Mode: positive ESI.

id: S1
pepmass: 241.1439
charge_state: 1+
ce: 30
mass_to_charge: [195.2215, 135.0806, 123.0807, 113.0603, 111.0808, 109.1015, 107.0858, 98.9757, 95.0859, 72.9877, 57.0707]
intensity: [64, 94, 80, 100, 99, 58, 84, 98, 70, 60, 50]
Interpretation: Best ion formula, uncertain: C13H21O4+. The call may need more than this one scan. The spectrum may be mixed. It comes off at 209 s.
Peak assignments: 135.0806 = C9H11O+ (loss of C4H10O3) | 123.0807 = C8H11O+ (loss of C5H10O3) | 113.0603 = C6H9O2+ (loss of C7H12O2) | 111.0808 = C7H11O+ (loss of C6H10O3) | 109.1015 = C8H13+ (loss of C5H8O4) | 107.0858 = C8H11+ (loss of C5H10O4) | 95.0859 = C7H11+ (loss of C6H10O4) | 57.0707 = C4H9+ (loss of C9H12O4)

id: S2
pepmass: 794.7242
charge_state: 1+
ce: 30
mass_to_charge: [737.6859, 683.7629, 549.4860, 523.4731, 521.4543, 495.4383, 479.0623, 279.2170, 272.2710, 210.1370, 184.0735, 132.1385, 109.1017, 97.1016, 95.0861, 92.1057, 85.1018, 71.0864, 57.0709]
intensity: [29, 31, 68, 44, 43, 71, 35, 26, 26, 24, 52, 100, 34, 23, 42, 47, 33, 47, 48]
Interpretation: Low-mass fragments fit 132.1385 C7H18NO+, 109.1017 C8H13+, 97.1016 C7H13+, 95.0861 C7H11+, 85.1018 C6H13+, 71.0864 C5H11+, 57.0709 C4H9+. It comes off at 211 s.

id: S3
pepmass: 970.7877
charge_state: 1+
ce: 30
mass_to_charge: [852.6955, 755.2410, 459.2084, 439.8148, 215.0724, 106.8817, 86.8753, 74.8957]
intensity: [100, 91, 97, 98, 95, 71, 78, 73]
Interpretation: Best ion formula, uncertain: C63H104NO6+. Much of the strong signal is not assigned to this ion. It comes off at 212 s.

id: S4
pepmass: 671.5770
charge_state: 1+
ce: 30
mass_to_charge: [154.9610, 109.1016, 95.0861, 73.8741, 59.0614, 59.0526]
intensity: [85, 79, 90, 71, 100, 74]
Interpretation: Best ion formula, uncertain: C47H75O2+. This ion alone may not settle the call. Much of the strong signal is not assigned to this ion. It comes off at 213 s.

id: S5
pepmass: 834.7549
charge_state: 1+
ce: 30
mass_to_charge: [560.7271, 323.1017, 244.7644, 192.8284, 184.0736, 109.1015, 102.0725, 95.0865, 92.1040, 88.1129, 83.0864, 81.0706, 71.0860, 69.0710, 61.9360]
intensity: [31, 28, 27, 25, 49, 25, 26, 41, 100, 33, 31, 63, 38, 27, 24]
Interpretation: Low-mass fragments fit 109.1015 C8H13+, 95.0865 C7H11+, 88.1129 C5H14N+, 83.0864 C6H11+, 81.0706 C6H9+, 71.0860 C5H11+. It comes off at 214 s.

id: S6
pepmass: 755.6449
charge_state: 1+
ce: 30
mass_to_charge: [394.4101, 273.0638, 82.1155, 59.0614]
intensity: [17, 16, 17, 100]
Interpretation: Best ion formula, uncertain: C51H83N2O2+. This ion alone may not settle the call. It comes off at 214 s.
Peak assignments: 59.0614 = C2H7N2+

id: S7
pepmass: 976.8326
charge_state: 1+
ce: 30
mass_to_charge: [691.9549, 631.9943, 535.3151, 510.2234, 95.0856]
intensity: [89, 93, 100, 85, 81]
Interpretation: Best ion formula, uncertain: C63H110NO6+. Much of the strong signal is not assigned to this ion. It comes off at 217 s.

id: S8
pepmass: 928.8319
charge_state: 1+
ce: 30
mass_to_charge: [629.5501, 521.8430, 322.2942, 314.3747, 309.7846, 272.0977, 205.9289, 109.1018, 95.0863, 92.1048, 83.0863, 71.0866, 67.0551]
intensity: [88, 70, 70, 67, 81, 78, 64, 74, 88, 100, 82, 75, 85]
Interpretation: Best ion formula, uncertain: C59H110NO6+. Much of the strong signal is not assigned to this ion. It comes off at 219 s.

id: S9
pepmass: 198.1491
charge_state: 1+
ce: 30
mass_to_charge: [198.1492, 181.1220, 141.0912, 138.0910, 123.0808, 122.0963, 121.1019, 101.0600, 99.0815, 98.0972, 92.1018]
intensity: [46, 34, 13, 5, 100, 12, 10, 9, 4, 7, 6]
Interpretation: Ion C11H20NO2+, likely [M+H]+ of C11H19NO2; structure open. It comes off at 221 s.
Peak assignments: 198.1492 = C11H20NO2+ precursor | 141.0912 = C8H13O2+ (loss of C3H7N) | 123.0808 = C8H11O+ (loss of C3H9NO) | 122.0963 = C8H12N+ (loss of C3H8O2) | 121.1019 = C9H13+ (loss of C2H7NO2) | 101.0600 = C5H9O2+ (loss of C6H11N) | 99.0815 = C6H11O+ (loss of C5H9NO) | 98.0972 = C6H12N+ (loss of C5H8O2)

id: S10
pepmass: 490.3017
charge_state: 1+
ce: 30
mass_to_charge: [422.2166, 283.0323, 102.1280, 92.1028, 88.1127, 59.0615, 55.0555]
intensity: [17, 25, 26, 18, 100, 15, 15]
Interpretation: Formula candidates: C24H44NO9+, score 0.19. Low-mass fragments fit 102.1280 C6H16N+, 88.1127 C5H14N+. The spectrum may be mixed. It comes off at 230 s.

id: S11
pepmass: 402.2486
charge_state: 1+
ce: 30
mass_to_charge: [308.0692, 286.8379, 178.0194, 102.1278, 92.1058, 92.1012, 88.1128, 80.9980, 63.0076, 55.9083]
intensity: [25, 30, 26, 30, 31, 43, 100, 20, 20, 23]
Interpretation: Low-mass fragments fit 102.1278 C6H16N+, 88.1128 C5H14N+. The spectrum may be mixed. It comes off at 271 s.

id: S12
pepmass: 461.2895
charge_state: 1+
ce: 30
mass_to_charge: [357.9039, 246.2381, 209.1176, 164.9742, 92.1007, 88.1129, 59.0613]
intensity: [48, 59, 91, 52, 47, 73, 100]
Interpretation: Best ion formula, uncertain: C27H41O6+. This ion alone may not settle the call. Much of the strong signal is not assigned to this ion. It comes off at 284 s.

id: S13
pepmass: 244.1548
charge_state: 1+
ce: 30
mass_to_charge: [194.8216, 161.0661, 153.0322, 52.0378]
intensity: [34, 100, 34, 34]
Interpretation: Best ion formula, uncertain: C12H22NO4+. This ion alone may not settle the call. Much of the strong signal is not assigned to this ion. The spectrum may be mixed. It comes off at 286 s.

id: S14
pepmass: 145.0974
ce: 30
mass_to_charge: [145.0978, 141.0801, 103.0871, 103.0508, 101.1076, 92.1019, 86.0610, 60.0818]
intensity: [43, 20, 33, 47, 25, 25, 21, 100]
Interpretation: Ion C6H13N2O2+, likely [M+H]+ of C6H12N2O2; structure open. The spectrum may be mixed. It comes off at 300 s.
Chance of each structure for C6H12N2O2 [M+H]+: N-[ethyl(methyl)carbamoyl]acetamide, CCN(C)C(=O)NC(C)=O: 0.14 | N'-propan-2-ylpropanediamide, CC(C)NC(=O)CC(N)=O: 0.05 | not listed: 0.81
Peak assignments: 145.0978 = C6H13N2O2+ precursor | 103.0871 = C4H11N2O+ (loss of C2H2O) | 103.0508 = C3H7N2O2+ (loss of C3H6) | 101.1076 = C5H13N2+ (loss of CO2) | 86.0610 = C4H8NO+ (loss of C2H5NO) | 60.0818 = C3H10N+ (loss of C3H3NO2)

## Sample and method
Organism: Homo sapiens
Instrument: Thermo Q Exactive Orbitrap
Run details: method: positive ion mode, C18 reversed phase; strain: A375; material: melanoma cells; extract: methanol; chromatography: Reversed phase; Phenomenex Kinetex C18 (30 x 2.1mm,1.7 um)
Study: Ranolazine induced metabolic rewiring improves melanoma responses to targeted therapy and immunotherapy - lipidomics
Repository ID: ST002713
